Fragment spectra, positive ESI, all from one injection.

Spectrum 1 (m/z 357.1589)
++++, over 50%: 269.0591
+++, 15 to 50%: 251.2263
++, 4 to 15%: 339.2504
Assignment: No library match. Candidate ion formulas, none certain: C23H21N2O2+, score 0.14. It comes off at 2084 s. CE 35.

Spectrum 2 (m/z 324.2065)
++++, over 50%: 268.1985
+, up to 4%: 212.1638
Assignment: Best ion formula, uncertain: C20H26N3O+. A better scan would help confirm this. Some main peaks are unassigned, so the spectrum may be mixed. It comes off at 2085 s. CE 35.

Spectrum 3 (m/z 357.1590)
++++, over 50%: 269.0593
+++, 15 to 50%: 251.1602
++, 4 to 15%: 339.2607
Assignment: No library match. Candidate ion formulas, none certain: C23H21N2O2+, score 0.10. It comes off at 2086 s. CE 35.

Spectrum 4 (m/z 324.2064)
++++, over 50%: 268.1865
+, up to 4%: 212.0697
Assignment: Best ion formula, uncertain: C20H26N3O+. A better scan would help confirm this. Some main peaks are unassigned, so the spectrum may be mixed. It comes off at 2087 s. CE 35.

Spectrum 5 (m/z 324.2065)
++++, over 50%: 268.1815 [C17H22N3+ (C3H4O lost)]
+, up to 4%: 212.0997
Assignment: Best ion formula, uncertain: C20H26N3O+. Estimated probability 0.89. It comes off at 2091 s. CE 35.

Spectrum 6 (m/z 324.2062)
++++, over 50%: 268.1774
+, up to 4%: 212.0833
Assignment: Best ion formula, uncertain: C20H26N3O+. A better scan would help confirm this. Some main peaks are unassigned, so the spectrum may be mixed. It comes off at 2093 s. CE 35.

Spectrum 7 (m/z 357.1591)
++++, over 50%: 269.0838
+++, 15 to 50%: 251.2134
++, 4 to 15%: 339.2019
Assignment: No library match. Candidate ion formulas, none certain: C23H21N2O2+, score 0.09. It comes off at 2104 s. CE 35.

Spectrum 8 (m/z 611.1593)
++++, over 50%: 449.1233 [C25H21O8+]
+++, 15 to 50%: 287.1080 [C20H15O2+]
+, up to 4%: 435.2005
Assignment: Tentatively Cyanidin-3,5-di-O-glucoside, [O-]c1cc(-c2[o+]c3cc(O)cc(OC4OC(CO)C(O)C(O)C4O)c3cc2OC2OC(CO)C(O)C(O)C2O)ccc1O or a related isomer (C27H31O16, [M]+). A better scan would help confirm this. Estimated probability 0.60. It comes off at 2156 s. CE 35.
Chance of each structure: Cyanidin-3,5-di-O-glucoside, [O-]c1cc(-c2[o+]c3cc(O)cc(OC4OC(CO)C(O)C(O)C4O)c3cc2OC2OC(CO)C(O)C(O)C2O)ccc1O as [M]+ 15%; kaempferol 3,7-di-O-glucoside, O=c1c(OC2OC(CO)C(O)C(O)C2O)c(-c2ccc(O)cc2)oc2cc(OC3OC(CO)C(O)C(O)C3O)cc(O)c12 as [M+H]+ 8%; Luteolin-7,3'-di-O-glucoside, O=c1cc(-c2ccc(O)c(OC3OC(CO)C(O)C(O)C3O)c2)oc2cc(OC3OC(CO)C(O)C(O)C3O)cc(O)c12 as [M+H]+ 4%; other 73%

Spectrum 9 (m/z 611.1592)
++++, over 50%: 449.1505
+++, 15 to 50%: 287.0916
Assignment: Best ion formula, uncertain: C27H31O16+. A better scan would help confirm this. It comes off at 2158 s. CE 35.

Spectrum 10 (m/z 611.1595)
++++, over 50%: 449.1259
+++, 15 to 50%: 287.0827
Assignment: Ion formula C27H31O16+; adduct and structure open. A better scan would help confirm this. It comes off at 2160 s. CE 35.

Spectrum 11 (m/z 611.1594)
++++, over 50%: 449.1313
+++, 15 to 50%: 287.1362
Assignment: Best ion formula, uncertain: C27H31O16+. A better scan would help confirm this. It comes off at 2163 s. CE 35.

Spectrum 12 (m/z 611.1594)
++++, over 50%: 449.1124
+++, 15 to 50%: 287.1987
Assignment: Best ion formula, uncertain: C27H31O16+. It comes off at 2165 s. CE 35.

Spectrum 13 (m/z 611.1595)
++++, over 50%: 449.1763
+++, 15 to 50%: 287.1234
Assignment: Best ion formula, uncertain: C27H31O16+. A better scan would help confirm this. It comes off at 2167 s. CE 35.

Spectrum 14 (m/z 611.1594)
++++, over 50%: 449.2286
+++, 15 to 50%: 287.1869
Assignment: Ion formula C27H31O16+; adduct and structure open. A better scan would help confirm this. Some main peaks are unassigned, so the spectrum may be mixed. It comes off at 2171 s. CE 35.

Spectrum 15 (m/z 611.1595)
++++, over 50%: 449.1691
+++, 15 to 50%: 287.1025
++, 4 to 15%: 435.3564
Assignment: Best ion formula, uncertain: C27H31O16+. A better scan would help confirm this. It comes off at 2173 s. CE 35.

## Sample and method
Listed for the study as a whole: Petroselinum crispum, blank sample
Mass spectrometer: LTQ-FT (Thermo Fisher Scientific)
This injection: treatment: cultivation shelf grown, 15N labeled; cultivar: Paramount; tissue: root; organism: Petroselinum crispum
Project: LC-MS analysis of parsley
Repository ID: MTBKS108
